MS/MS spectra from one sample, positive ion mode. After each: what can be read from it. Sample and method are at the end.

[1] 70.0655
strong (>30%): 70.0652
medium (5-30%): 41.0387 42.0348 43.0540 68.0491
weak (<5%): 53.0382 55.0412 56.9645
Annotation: Neutral losses: NH3 to 53.0382, HCN to 43.0540, C2H4 to 42.0348. Peaks explained: 43.0540 C3H7+, 42.0348 C2H4N+. Ion formula probably C4H8N+. May be an in-source fragment. Confidence 0.90.

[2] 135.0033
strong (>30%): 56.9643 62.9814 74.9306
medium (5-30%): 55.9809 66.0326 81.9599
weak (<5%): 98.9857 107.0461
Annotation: Likely inorganic or metal-containing ion. Confidence 0.80.

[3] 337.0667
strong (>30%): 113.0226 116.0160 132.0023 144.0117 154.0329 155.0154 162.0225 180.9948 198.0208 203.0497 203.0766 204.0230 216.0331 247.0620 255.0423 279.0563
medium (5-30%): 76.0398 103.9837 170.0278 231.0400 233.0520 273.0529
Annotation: By mass alone: 113.0226 C5H5O3+, 76.0398 C2H6NO2+.

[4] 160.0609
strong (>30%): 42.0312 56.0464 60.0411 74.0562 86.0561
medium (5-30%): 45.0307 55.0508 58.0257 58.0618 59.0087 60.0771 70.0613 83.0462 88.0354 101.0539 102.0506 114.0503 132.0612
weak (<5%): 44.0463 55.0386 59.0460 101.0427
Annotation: Ion formula probably C6H10NO4+. The call may need more than this one scan.

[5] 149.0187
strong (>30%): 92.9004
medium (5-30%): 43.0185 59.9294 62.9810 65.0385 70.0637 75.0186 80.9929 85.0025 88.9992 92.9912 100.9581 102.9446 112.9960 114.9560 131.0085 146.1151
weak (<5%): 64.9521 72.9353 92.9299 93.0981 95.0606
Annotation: Neutral losses: H2O to 131.0085, 2 H2O to 112.9960, CH2O2 + H2O to 85.0025.

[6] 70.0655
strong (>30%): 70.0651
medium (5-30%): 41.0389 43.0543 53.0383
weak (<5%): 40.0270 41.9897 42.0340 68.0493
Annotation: Neutral losses: NH3 to 53.0383, HCN to 43.0543, C2H4 to 42.0340. Main product ions: 53.0383 C4H5+, 43.0543 C3H7+, 41.0389 C3H5+. C4H8N+; most likely C4H7N as [M+H]+. No structure assigned. Confidence 0.86.

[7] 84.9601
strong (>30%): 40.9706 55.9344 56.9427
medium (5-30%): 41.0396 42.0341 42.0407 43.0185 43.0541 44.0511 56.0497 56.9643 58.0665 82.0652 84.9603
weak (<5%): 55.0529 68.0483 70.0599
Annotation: Likely inorganic or metal-containing ion. Confidence 0.80.

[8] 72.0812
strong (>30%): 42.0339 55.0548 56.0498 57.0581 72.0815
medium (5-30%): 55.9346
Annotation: Neutral losses: NH3 to 55.0548. Fragments: 56.0498 C3H6N+, 55.0548 C4H7+, 42.0339 C2H4N+. C4H10N+; most likely C4H9N as [M+H]+. No structure assigned. Confidence 0.97.

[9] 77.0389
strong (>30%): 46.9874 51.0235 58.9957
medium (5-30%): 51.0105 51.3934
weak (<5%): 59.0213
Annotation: Ion formula probably C6H5+. This scan alone may not settle the call.

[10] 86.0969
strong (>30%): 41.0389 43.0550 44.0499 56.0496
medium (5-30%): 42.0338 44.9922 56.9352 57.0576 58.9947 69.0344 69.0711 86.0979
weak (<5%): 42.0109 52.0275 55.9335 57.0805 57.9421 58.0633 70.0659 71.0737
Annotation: Neutral losses: C3H6 to 44.0499, C2H7N to 41.0389. Main product ions: 56.0496 C3H6N+, 44.0499 C2H6N+, 43.0550 C3H7+, 42.0338 C2H4N+, 41.0389 C3H5+. C5H12N+; most likely C5H11N as [M+H]+. No structure assigned. Confidence 0.86.
Possible structures for C5H11N [M+H]+ (probability): 1-propylaziridine, CCCN1CC1 (0.05); 3-methylbutan-1-imine, CC(C)CC=N (0.05); pentan-2-imine, CCCC(C)=N (0.04); not listed (0.86)

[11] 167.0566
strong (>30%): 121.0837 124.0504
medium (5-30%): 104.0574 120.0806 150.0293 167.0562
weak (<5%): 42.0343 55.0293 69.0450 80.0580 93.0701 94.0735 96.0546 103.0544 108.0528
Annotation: Neutral losses: HNCO to 124.0504. Ion formula probably C6H7N4O2+. The call may need more than this one scan. Some main peaks are unassigned, so the spectrum may be mixed.

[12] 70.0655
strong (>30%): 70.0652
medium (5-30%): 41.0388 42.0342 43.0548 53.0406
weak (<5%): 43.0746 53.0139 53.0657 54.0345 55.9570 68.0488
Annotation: Neutral losses: HCN to 43.0548, C2H4 to 42.0342. Main product ions: 43.0548 C3H7+, 42.0342 C2H4N+. C4H8N+; most likely C4H7N as [M+H]+. No structure assigned. Confidence 0.85.

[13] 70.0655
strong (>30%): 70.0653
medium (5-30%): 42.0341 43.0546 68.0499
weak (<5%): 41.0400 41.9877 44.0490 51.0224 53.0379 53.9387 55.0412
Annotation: Neutral losses: NH3 to 53.0379, HCN to 43.0546, C2H4 to 42.0341. Fragments: 43.0546 C3H7+, 42.0341 C2H4N+. C4H8N+; most likely C4H7N as [M+H]+. No structure assigned. Confidence 0.87.

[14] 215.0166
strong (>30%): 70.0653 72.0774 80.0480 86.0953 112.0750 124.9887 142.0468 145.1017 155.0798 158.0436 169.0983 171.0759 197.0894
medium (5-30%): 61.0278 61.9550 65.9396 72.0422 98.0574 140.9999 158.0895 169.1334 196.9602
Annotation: By mass alone: 61.0278 C2H5O2+.

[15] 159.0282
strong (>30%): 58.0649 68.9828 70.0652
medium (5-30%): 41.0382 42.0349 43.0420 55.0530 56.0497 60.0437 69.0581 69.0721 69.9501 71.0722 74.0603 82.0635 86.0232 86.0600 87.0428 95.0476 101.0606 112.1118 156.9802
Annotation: By mass alone: 86.0232 C3H4NO2+, 41.0382 C3H5+.

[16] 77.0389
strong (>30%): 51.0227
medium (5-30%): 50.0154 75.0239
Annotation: Ion formula C6H5+; adduct and structure open. May be an in-source fragment. Confidence 0.93.

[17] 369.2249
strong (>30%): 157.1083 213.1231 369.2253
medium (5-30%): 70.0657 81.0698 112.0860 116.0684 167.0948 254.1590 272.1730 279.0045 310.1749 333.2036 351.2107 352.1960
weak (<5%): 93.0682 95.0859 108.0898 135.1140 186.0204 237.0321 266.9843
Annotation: Neutral losses: 2 H2O to 333.2036. Assigned ions: 333.2036 C16H25N6O2+, 213.1231 C10H17N2O3+, 157.1083 C6H13N4O+, 112.0860 C5H10N3+, 81.0698 C6H9+, 70.0657 C4H8N+. [M+H]+ of C16H28N6O4; probably H-arg-pro-pro-oh sulfate salt, NC(N)=NCCCC(N)C(=O)N1CCCC1C(=O)N1CCCC1C(=O)O or a near isomer. Class: Polypeptides. Confidence 0.74.
Possible structures for C16H28N6O4 [M+H]+ (probability): H-arg-pro-pro-oh sulfate salt, NC(N)=NCCCC(N)C(=O)N1CCCC1C(=O)N1CCCC1C(=O)O (0.74); not listed (0.26)

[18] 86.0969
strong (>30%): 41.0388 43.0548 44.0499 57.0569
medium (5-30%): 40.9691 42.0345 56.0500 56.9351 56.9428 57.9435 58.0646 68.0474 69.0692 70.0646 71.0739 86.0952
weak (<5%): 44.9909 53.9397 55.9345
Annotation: Neutral losses: NH3 to 69.0692, C2H4 to 58.0646, C3H6 to 44.0499, C2H7N to 41.0388. C5H12N+; most likely C5H11N as [M+H]+. No structure assigned. Confidence 0.84.
Possible structures for C5H11N [M+H]+ (probability): 1-propylaziridine, CCCN1CC1 (0.05); 3-methylbutan-1-imine, CC(C)CC=N (0.05); pentan-2-imine, CCCC(C)=N (0.04); not listed (0.86)

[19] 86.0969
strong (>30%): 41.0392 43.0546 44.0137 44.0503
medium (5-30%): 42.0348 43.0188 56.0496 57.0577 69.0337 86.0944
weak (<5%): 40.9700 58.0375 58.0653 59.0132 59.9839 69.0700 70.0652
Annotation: Neutral losses: C3H6 to 44.0503, C2H7N to 41.0392. Assigned ions: 44.0503 C2H6N+, 43.0546 C3H7+, 41.0392 C3H5+. C5H12N+; most likely C5H11N as [M+H]+. No structure assigned. Confidence 0.86.
Possible structures for C5H11N [M+H]+ (probability): 1-propylaziridine, CCCN1CC1 (0.05); 3-methylbutan-1-imine, CC(C)CC=N (0.05); pentan-2-imine, CCCC(C)=N (0.04); not listed (0.86)

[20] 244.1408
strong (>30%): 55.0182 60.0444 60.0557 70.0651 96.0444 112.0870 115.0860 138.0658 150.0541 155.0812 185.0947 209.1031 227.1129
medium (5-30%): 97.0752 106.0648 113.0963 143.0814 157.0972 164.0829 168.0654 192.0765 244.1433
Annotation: Neutral losses: NH3 to 227.1129, H2O + NH3 to 209.1031. Ion formula C9H18N5O3+; adduct and structure open. May be an in-source fragment. Confidence 0.97.

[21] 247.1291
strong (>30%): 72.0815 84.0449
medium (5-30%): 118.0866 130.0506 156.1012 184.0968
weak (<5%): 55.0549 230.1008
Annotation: Neutral losses: C5H7NO3 to 118.0866. Peaks explained: 184.0968 C9H14NO3+, 118.0866 C5H12NO2+, 84.0449 C4H6NO+, 72.0815 C4H10N+. [M+H]+ of C10H18N2O5, probably gamma-glutamylvaline, CC(C)C(NC(=O)CCC(N)C(=O)O)C(=O)O. Class: Carboxylic acids and derivatives. Confidence 0.71.
Possible structures for C10H18N2O5 [M+H]+ (probability): gamma-glutamylvaline, CC(C)C(NC(=O)CCC(N)C(=O)O)C(=O)O (0.71); 2-amino-5-[[(1S)-1-carboxybutyl]amino]-5-oxopentanoic acid, CCCC(NC(=O)CCC(N)C(=O)O)C(=O)O (0.04); not listed (0.25)

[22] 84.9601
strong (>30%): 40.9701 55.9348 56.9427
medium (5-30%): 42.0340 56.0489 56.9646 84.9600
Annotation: Likely inorganic or metal-containing ion. Confidence 0.80.

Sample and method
Sample origin: Homo sapiens
MS platform: 6545 Q-TOF LC/MS
Sample: dose: 15 uL injection
Title: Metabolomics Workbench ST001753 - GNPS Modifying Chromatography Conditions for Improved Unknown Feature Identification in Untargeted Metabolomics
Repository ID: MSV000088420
